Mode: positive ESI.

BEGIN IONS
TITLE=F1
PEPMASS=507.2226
105.9502 2
116.9307 2
137.0597 7 C8H9O2+
137.0696 2
149.0959 2 C10H13O+
151.0756 4 C9H11O2+
163.0390 6 C9H7O3+
169.0072 2
202.0722 2
238.8809 2
241.1550 3
243.0477 3 C8H12NaO7+
243.1715 3
247.0966 2 C14H15O4+
259.1671 9 C15H24NaO2+
271.0973 5 C16H15O4+
287.0372 24 C9H12NaO9+
289.0532 29 C9H14NaO9+
357.0689 2
421.2191 3
435.0750 2
463.2302 20 C23H36NaO8+
489.2024 3
507.2203 100 C24H36NaO10+ (precursor)
END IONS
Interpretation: Likely formula C24H36O10 ([M+Na]+, ion C24H36NaO10+). Confidence 0.80. tR 378 s.

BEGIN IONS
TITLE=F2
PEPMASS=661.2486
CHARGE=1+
61.0896 2
107.0017 2
160.1851 2
173.8627 3
182.0720 3
498.2243 9
499.2301 61
559.2227 9
587.2179 6
619.2406 100 C31H39O13+
END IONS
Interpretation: Likely formula C33H40O14 ([M+H]+, ion C33H41O14+). Class: Flavonoids. This scan alone may not settle the call. Confidence 0.88. tR 384 s.

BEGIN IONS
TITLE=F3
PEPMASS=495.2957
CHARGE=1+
61.0292 11 C2H5O2+
81.0703 11 C6H9+
85.0291 16 C4H5O2+
91.0396 17 C3H7O3+
93.0704 14 C7H9+
95.0859 12 C7H11+
97.0289 13 C5H5O2+
107.0859 12 C8H11+
121.1017 15 C9H13+
133.1016 12 C10H13+
135.1172 13 C10H15+
145.1011 12 C11H13+
147.1168 12 C11H15+
159.1170 14 C12H15+
171.1165 11 C13H15+
185.1331 11 C14H17+
259.2056 15 C18H27O+
315.2304 13
333.2426 30 C21H33O3+
367.2270 17 C24H31O3+
375.2531 13 C23H35O4+
385.2401 11
417.2644 11 C25H37O5+
431.0734 15
441.2636 32 C27H37O5+
459.2743 22 C27H39O6+
477.2881 23
495.2943 100 C27H43O8+ (precursor)
END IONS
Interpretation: Best ion formula, uncertain: C27H43O8+. Confidence 0.81. tR 380 s.

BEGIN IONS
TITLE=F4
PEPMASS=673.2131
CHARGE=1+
81.0706 2
85.0292 2
91.0396 3
97.0290 6 C5H5O2+
105.0704 2
109.0285 2
127.0388 2
131.0852 2
163.0390 100 C9H7O3+
181.0493 4 C9H9O4+
183.0654 3
191.0709 2
225.0903 2
229.1239 2
239.1069 2
243.1017 5 C15H15O3+
257.1168 15
271.0964 3
275.1277 5 C16H19O4+
275.2006 10 C18H27O2+
285.1116 9
301.1078 5 C17H17O5+
303.1224 11 C17H19O5+
313.1069 5 C18H17O5+
315.1228 3
325.0918 20 C15H17O8+
331.1158 2
349.2381 4
END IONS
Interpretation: Best ion formula, uncertain: C33H37O15+. Confidence 0.81. tR 386 s.

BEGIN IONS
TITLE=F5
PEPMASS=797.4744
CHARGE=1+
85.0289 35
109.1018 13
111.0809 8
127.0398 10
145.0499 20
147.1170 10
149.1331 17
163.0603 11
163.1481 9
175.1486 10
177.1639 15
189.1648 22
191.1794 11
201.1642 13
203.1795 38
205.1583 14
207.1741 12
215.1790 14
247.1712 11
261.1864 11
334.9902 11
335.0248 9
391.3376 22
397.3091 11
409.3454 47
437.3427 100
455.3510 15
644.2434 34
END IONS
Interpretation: Small ions: 163.1481 C12H19+, 149.1331 C11H17+, 147.1170 C11H15+, 127.0398 C6H7O3+, 111.0809 C7H11O+, 109.1018 C8H13+, 85.0289 C4H5O2+. Formula: undetermined. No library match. tR 384 s.

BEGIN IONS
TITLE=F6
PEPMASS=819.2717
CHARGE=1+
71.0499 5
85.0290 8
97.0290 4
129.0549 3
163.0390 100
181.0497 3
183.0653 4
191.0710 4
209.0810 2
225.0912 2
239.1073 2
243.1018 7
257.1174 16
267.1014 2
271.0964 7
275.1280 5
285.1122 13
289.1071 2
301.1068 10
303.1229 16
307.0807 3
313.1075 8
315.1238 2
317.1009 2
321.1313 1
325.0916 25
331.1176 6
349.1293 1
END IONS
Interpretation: Small ions: 85.0290 C4H5O2+, 71.0499 C4H7O+. Formula: undetermined. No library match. tR 386 s.

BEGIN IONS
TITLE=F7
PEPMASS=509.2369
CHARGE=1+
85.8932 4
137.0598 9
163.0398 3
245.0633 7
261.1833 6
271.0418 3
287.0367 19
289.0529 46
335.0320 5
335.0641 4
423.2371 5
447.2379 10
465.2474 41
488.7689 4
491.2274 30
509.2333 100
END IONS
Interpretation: Mass differences fit H2O to 491.2274, CO2 to 465.2474, C3H2O3 to 423.2371. Formula candidates: C25H32F3N4O4+, score 0.10. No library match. tR 389 s.

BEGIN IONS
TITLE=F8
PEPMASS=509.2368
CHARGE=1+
53.9693 2
126.9999 3 C3H4NaO4+
137.0598 36 C8H9O2+
139.0382 6
163.0754 3 C10H11O2+
175.0751 4 C11H11O2+
243.0479 7 C8H12NaO7+
245.0625 5
261.1810 5
269.0812 5 C16H13O4+
271.0392 3
287.0372 24 C9H12NaO9+
287.0870 3
289.0528 37 C9H14NaO9+
295.0958 5
325.1430 5
341.1363 4
371.1512 3 C21H23O6+
423.2346 6
465.2465 31 C23H38NaO8+
491.1643 4
491.2292 13
509.2350 100 C24H38NaO10+ (precursor)
END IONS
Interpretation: Likely formula C24H38O10 ([M+Na]+, ion C24H38NaO10+). Confidence 0.90. tR 379 s.

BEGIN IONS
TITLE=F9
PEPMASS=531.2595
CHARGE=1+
81.0342 3
85.0289 16 C4H5O2+
95.0863 13 C7H11+
105.0187 6 C3H5O4+
109.0289 7 C6H5O2+
109.1017 12 C8H13+
127.0394 15 C6H7O3+
145.0493 6 C6H9O4+
149.0964 4
159.0287 3
163.1119 4
175.1126 6 C12H15O+
177.0885 19
187.1118 4
189.1276 27 C13H17O+
193.1204 4
201.1270 5 C14H17O+
207.0987 9
213.1274 8 C15H17O+
223.1304 9
227.1434 6 C16H19O+
231.0493 3
239.1428 5 C17H19O+
241.1582 18
253.1392 4
281.1898 4 C20H25O+
283.2057 100 C20H27O+
531.2643 5 C29H39O9+ (precursor)
END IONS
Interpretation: Best ion formula, uncertain: C29H39O9+. Class: Steroids and steroid derivatives. This scan alone may not settle the call. Confidence 0.88. tR 378 s.

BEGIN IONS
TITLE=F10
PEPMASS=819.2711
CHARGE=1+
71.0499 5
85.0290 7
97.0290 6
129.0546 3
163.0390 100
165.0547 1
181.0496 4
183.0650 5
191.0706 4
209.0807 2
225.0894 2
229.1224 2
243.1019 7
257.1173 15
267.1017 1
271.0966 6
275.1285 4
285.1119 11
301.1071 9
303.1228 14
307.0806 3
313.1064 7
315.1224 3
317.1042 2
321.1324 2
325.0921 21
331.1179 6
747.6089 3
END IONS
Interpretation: Small ions: 97.0290 C5H5O2+, 85.0290 C4H5O2+, 71.0499 C4H7O+. Formula: undetermined. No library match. tR 393 s.

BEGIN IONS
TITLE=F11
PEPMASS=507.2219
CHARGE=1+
81.0704 2 C6H9+
96.0666 2
137.0597 5 C8H9O2+
151.0756 3 C9H11O2+
153.0543 3 C8H9O3+
163.0389 9 C9H7O3+
167.0711 3 C9H11O3+
193.7692 2
241.1565 2 C15H22NaO+
243.0472 3
245.0634 4 C8H14NaO7+
259.1667 11 C15H24NaO2+
271.0966 2 C16H15O4+
287.0376 21 C9H12NaO9+
289.0532 38 C9H14NaO9+
318.7650 2
335.0127 3
335.0461 4
335.0793 2
361.9339 2
417.9835 2
421.2202 6 C21H34NaO7+
463.2311 41 C23H36NaO8+
507.2213 100 C24H36NaO10+ (precursor)
END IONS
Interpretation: Likely formula C24H36O10 ([M+Na]+, ion C24H36NaO10+). Confidence 0.81. tR 390 s.

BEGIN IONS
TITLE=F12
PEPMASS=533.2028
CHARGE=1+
85.0290 3
107.0495 4 C7H7O+
129.0701 2
153.0547 2
161.0597 14 C10H9O2+
167.0703 100 C9H11O3+
175.0754 25 C11H11O2+
177.0550 2
187.0755 28 C12H11O2+
189.0911 2
191.0704 13 C11H11O3+
199.0753 9 C13H11O2+
209.0810 3
217.0862 2
249.0917 2
261.0913 3
277.0867 3
281.1172 9 C18H17O3+
289.0858 5 C19H13O3+
293.1170 3
306.0888 1
309.1120 14 C19H17O4+
321.1121 14 C20H17O4+
322.1207 3
325.1433 2
326.1142 3
341.1383 26 C20H21O5+
353.1384 14 C21H21O5+
END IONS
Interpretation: [M+H-H2O]+ of C27H34O12; a weak lead is COc1cc(C2Oc3c(OC)cc(C=CCO)cc3C2COC2OC(CO)C(O)C(O)C2O)cc(OC)c1O or something close to it. Class: 2-arylbenzofuran flavonoids. Confidence 0.51. tR 393 s.

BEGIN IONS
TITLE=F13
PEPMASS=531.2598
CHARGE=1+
81.0343 4 C5H5O+
85.0290 7 C4H5O2+
95.0863 13 C7H11+
97.0289 9 C5H5O2+
105.0188 4 C3H5O4+
109.1016 14 C8H13+
127.0395 12 C6H7O3+
145.0499 6 C6H9O4+
147.0809 5 C10H11O+
149.0961 4 C10H13O+
163.1118 8 C11H15O+
175.1118 7 C12H15O+
177.0883 14
187.1116 5 C13H15O+
189.0388 4
189.1276 30 C13H17O+
207.0984 6
213.1266 9
223.1304 8
227.1425 4
231.0499 7 C9H11O7+
239.1430 9 C17H19O+
241.1588 11 C17H21O+
253.1395 4
279.1753 4 C20H23O+
281.1904 5 C20H25O+
283.2058 100 C20H27O+
531.2554 8 C29H39O9+ (precursor)
END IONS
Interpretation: Best ion formula, uncertain: C29H39O9+. This scan alone may not settle the call. Confidence 0.74. tR 387 s.

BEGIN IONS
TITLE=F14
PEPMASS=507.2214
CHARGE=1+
137.0599 8 C8H9O2+
151.0753 4 C9H11O2+
163.0388 3 C9H7O3+
163.0756 1
167.0697 1
175.0758 1
183.0653 1
187.0745 1
201.0376 2
203.0522 2
227.0523 2
241.1558 2
243.0476 11 C8H12NaO7+
243.1735 3 C15H24NaO+
245.0633 9 C8H14NaO7+
259.1670 15 C15H24NaO2+
271.0419 3
285.1114 2
287.0375 54 C9H12NaO9+
289.0530 60 C9H14NaO9+
311.1292 1
365.1372 1
378.1219 1
421.2201 8 C21H34NaO7+
445.2193 2 C23H34NaO7+
463.2302 31 C23H36NaO8+
489.1929 2
507.2204 100 C24H36NaO10+ (precursor)
END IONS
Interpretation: Likely formula C24H36O10 ([M+Na]+, ion C24H36NaO10+). Confidence 0.82. tR 381 s.

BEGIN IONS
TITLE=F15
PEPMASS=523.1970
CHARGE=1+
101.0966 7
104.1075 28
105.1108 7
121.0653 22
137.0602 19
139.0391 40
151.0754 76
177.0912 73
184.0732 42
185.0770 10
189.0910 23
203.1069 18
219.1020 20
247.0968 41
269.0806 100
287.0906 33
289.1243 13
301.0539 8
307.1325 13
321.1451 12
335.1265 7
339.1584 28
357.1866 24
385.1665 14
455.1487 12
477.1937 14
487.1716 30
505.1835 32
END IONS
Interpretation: Mass differences fit CH2O2 to 477.1937. Small ions: 139.0391 C7H7O3+, 121.0653 C8H9O+, 104.1075 C5H14NO+, 101.0966 C6H13O+. Formula candidates: C30H27N4O5+, score 0.12. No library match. tR 391 s.

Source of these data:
Sample origin: Forsythia
Acquired on: Orbitrap Fusion
Study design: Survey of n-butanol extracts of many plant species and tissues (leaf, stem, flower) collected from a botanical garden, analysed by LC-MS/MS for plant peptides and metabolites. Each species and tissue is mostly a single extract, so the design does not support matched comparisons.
Material: leaf
Setting: botanical garden, adult live plants
Title: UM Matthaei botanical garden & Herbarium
